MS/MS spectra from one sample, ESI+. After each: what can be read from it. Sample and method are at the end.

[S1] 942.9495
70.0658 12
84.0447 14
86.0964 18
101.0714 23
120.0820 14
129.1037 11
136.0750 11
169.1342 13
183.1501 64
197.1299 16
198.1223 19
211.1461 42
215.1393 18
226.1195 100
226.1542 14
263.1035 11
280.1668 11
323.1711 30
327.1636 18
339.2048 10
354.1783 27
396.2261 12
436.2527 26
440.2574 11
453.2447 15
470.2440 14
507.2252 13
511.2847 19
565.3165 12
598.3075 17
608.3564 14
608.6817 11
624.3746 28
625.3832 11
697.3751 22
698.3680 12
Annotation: By mass alone: 169.1342 C9H17N2O+, 120.0820 C8H10N+, 101.0714 C4H9N2O+, 86.0964 C5H12N+, 84.0447 C4H6NO+, 70.0658 C4H8N+. Commonly read as 86.0964 (leucine or isoleucine immonium), though other structures fit. Formula: undetermined. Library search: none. RT = 5.2 min

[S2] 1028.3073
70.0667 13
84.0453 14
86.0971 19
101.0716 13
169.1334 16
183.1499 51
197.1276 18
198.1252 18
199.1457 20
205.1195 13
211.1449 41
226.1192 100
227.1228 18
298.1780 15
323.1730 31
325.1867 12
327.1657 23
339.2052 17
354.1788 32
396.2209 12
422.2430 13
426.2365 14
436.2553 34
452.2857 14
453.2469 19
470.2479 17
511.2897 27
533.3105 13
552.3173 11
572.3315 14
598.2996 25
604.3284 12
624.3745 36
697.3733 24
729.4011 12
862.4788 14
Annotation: By mass alone: 101.0716 C4H9N2O+, 86.0971 C5H12N+, 84.0453 C4H6NO+. Commonly read as 86.0971 (leucine or isoleucine immonium), though other structures fit. Formula: undetermined. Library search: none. RT = 5.1 min

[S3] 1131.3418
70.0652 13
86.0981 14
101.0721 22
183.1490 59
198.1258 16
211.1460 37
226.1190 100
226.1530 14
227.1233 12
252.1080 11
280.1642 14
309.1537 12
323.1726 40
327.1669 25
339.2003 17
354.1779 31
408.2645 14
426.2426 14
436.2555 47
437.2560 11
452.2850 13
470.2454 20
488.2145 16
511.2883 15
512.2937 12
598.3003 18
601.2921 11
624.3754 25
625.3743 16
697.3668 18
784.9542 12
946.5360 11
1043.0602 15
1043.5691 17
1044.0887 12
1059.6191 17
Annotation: By mass alone: 101.0721 C4H9N2O+, 70.0652 C4H8N+. Formula: undetermined. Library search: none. RT = 5.2 min

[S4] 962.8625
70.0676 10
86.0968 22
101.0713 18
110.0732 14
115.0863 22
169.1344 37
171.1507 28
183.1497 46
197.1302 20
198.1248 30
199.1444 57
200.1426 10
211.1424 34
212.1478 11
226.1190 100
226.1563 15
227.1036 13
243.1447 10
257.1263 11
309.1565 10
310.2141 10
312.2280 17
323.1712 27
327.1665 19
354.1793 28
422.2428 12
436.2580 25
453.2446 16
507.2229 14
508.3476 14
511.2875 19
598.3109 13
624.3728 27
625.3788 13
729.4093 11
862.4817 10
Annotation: By mass alone: 169.1344 C9H17N2O+, 115.0863 C5H11N2O+, 101.0713 C4H9N2O+, 86.0968 C5H12N+. Commonly read as 86.0968 (leucine or isoleucine immonium), though other structures fit. Formula: undetermined. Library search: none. RT = 5.1 min

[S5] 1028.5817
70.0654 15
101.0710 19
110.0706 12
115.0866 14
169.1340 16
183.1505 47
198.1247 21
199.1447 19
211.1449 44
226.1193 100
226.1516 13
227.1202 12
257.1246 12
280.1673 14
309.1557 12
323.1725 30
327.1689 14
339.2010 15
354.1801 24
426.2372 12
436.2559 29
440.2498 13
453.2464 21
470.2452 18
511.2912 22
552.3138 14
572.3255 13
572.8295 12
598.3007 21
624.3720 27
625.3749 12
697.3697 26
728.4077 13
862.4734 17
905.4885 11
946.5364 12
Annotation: By mass alone: 115.0866 C5H11N2O+, 101.0710 C4H9N2O+, 70.0654 C4H8N+. Formula: undetermined. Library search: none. RT = 5.1 min

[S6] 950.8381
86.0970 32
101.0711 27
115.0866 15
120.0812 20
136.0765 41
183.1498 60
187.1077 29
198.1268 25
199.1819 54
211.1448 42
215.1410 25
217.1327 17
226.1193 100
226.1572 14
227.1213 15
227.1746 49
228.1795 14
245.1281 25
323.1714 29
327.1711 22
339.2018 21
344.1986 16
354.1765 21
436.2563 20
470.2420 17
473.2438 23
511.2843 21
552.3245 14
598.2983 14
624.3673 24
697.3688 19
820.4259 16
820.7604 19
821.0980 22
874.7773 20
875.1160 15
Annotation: By mass alone: 136.0765 C8H10NO+, 120.0812 C8H10N+, 115.0866 C5H11N2O+, 101.0711 C4H9N2O+, 86.0970 C5H12N+. Commonly read as 136.0765 (tyrosine immonium), 120.0812 (phenylalanine immonium), 86.0970 (leucine or isoleucine immonium), though other structures fit. Formula: undetermined. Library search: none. RT = 5.1 min

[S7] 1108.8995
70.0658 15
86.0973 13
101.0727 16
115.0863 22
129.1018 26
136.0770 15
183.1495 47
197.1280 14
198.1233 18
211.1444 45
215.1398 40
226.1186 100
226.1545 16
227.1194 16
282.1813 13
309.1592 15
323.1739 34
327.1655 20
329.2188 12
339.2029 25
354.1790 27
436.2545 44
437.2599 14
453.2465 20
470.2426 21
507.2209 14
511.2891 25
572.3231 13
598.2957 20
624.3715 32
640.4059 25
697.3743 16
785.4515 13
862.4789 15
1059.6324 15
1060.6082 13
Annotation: By mass alone: 136.0770 C8H10NO+, 115.0863 C5H11N2O+, 86.0973 C5H12N+, 70.0658 C4H8N+. Commonly read as 70.0658 (proline immonium), though other structures fit. Formula: undetermined. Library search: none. RT = 5.2 min

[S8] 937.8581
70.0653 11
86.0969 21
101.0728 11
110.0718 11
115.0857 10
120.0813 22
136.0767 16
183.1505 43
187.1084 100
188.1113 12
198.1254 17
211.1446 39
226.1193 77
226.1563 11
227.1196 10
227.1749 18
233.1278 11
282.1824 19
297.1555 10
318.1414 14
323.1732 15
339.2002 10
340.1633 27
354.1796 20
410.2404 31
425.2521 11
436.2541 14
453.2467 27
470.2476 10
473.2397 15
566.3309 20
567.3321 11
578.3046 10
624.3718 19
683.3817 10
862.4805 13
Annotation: By mass alone: 136.0767 C8H10NO+, 120.0813 C8H10N+, 86.0969 C5H12N+, 70.0653 C4H8N+. Commonly read as 136.0767 (tyrosine immonium), 120.0813 (phenylalanine immonium), 86.0969 (leucine or isoleucine immonium), though other structures fit. Formula: undetermined. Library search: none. RT = 5.1 min

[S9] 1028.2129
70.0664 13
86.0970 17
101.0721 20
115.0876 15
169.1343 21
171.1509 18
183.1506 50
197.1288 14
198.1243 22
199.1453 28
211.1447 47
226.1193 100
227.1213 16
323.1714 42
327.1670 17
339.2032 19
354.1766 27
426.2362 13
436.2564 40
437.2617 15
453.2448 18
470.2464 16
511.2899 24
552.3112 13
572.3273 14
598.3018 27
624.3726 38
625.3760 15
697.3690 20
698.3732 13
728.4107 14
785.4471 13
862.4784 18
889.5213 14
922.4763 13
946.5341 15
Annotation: By mass alone: 169.1343 C9H17N2O+, 115.0876 C5H11N2O+, 101.0721 C4H9N2O+, 86.0970 C5H12N+. Commonly read as 86.0970 (leucine or isoleucine immonium), though other structures fit. Formula: undetermined. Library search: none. RT = 5.1 min

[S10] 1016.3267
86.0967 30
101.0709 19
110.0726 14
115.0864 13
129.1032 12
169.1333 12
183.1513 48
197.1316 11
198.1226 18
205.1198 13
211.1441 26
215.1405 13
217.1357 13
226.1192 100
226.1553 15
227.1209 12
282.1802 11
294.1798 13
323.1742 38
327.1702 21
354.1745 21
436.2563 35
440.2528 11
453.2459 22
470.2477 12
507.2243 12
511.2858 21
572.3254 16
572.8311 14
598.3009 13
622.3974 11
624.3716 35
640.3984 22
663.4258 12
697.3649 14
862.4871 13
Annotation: By mass alone: 129.1032 C6H13N2O+, 115.0864 C5H11N2O+, 101.0709 C4H9N2O+, 86.0967 C5H12N+. Commonly read as 86.0967 (leucine or isoleucine immonium), though other structures fit. Formula: undetermined. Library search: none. RT = 5.2 min

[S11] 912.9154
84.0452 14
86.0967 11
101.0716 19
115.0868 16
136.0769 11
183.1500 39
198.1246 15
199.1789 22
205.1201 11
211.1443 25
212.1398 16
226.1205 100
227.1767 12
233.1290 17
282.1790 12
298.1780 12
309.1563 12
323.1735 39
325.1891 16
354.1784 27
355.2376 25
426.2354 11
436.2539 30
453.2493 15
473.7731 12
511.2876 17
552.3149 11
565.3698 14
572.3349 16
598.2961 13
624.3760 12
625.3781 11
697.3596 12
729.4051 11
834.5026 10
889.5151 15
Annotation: By mass alone: 136.0769 C8H10NO+, 115.0868 C5H11N2O+, 101.0716 C4H9N2O+, 86.0967 C5H12N+, 84.0452 C4H6NO+. Formula: undetermined. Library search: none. RT = 4.9 min

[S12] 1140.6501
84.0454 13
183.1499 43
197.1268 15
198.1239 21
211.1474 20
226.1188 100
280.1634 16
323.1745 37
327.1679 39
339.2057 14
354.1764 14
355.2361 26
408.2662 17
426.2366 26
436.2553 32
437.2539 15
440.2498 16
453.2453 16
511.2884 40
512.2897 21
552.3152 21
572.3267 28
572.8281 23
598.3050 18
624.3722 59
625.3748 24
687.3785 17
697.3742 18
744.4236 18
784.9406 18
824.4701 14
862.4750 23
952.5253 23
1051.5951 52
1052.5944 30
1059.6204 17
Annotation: By mass alone: 84.0454 C4H6NO+. Formula: undetermined. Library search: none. RT = 4.9 min

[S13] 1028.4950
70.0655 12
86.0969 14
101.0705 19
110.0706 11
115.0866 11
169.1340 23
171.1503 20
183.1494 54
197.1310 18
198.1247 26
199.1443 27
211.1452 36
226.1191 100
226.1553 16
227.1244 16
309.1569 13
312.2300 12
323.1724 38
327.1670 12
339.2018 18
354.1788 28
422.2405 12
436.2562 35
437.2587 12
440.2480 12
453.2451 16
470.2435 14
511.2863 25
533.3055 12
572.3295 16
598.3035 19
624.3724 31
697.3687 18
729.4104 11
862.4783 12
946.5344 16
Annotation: By mass alone: 171.1503 C9H19N2O+, 115.0866 C5H11N2O+, 101.0705 C4H9N2O+, 86.0969 C5H12N+, 70.0655 C4H8N+. Formula: undetermined. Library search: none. RT = 5.1 min

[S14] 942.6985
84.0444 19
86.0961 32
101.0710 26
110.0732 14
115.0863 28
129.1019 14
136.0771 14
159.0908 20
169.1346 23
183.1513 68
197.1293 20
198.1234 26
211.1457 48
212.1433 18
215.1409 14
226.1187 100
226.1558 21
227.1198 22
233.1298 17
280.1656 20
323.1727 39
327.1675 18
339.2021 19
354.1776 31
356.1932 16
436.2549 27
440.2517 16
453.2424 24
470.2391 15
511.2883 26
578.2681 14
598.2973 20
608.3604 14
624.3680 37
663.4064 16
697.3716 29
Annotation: By mass alone: 169.1346 C9H17N2O+, 115.0863 C5H11N2O+, 101.0710 C4H9N2O+, 86.0961 C5H12N+, 84.0444 C4H6NO+. Commonly read as 86.0961 (leucine or isoleucine immonium), 84.0444 (glutamate or glutamine fragment), though other structures fit. Formula: undetermined. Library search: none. RT = 5.2 min

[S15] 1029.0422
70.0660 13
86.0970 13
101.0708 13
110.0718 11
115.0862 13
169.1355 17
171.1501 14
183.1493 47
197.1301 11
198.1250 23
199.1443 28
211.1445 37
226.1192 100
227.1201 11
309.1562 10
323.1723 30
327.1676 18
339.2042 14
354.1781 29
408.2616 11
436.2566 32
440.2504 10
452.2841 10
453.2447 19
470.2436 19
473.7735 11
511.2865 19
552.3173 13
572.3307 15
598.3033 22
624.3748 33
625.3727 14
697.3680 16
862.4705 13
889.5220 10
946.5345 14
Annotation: By mass alone: 171.1501 C9H19N2O+, 115.0862 C5H11N2O+, 101.0708 C4H9N2O+, 86.0970 C5H12N+, 70.0660 C4H8N+. Formula: undetermined. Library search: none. RT = 5.1 min

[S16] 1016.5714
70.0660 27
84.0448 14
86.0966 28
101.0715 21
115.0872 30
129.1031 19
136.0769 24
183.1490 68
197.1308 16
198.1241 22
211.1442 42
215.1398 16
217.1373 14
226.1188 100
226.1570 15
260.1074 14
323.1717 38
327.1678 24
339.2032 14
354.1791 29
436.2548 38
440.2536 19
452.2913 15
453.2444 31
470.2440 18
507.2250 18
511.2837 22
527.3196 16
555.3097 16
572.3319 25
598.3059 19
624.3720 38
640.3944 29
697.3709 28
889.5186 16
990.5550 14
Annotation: By mass alone: 136.0769 C8H10NO+, 129.1031 C6H13N2O+, 115.0872 C5H11N2O+, 101.0715 C4H9N2O+, 86.0966 C5H12N+, 84.0448 C4H6NO+, 70.0660 C4H8N+. Commonly read as 136.0769 (tyrosine immonium), 86.0966 (leucine or isoleucine immonium), 70.0660 (proline immonium), though other structures fit. Formula: undetermined. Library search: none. RT = 5.2 min

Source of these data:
Organism: Homo sapiens
MS platform: maXis
Preparation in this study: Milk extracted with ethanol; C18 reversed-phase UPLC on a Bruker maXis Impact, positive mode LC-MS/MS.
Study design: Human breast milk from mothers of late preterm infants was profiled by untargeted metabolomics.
Sample: method: C18 RP-UPLC, positive mode, Bruker maXis Impact; extract: ethanol; clinical group: healthy; material: breast milk
